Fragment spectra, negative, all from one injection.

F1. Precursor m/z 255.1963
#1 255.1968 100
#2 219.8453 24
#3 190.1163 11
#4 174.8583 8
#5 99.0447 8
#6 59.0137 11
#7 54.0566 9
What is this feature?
Tentative composition C15H27O3-. A better scan would help confirm this. The spectrum may be mixed. Retention 42 s. CE 30.

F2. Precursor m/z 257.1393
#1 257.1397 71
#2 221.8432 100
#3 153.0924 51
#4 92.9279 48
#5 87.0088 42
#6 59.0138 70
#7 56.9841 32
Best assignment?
Tentative composition C13H21O5-. The spectrum may be mixed. Retention 42 s. CE 30.

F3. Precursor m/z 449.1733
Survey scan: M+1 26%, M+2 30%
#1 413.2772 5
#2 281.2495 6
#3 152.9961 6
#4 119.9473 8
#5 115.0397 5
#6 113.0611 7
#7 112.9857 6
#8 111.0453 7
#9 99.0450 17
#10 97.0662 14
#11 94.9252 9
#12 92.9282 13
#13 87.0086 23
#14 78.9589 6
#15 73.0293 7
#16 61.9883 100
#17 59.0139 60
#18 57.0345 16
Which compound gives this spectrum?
No annotation. Retention 41 s. CE 30.

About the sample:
Organism or sample type: Caenorhabditis elegans
Instrument: Thermo Orbitrap ID-X Tribrid
Time: day 1 adult
Genotype: wild type
Medium: NGM plates with OP50, 51 mM NaCl
Material: whole worms (day 1 adults)
Method: negative mode lipidomics, C18
Run details: chromatography: Reversed phase; Thermo Accucore Vanquish C18+ UHPLC (100 x 2.1mm, 1.5um)
Dataset: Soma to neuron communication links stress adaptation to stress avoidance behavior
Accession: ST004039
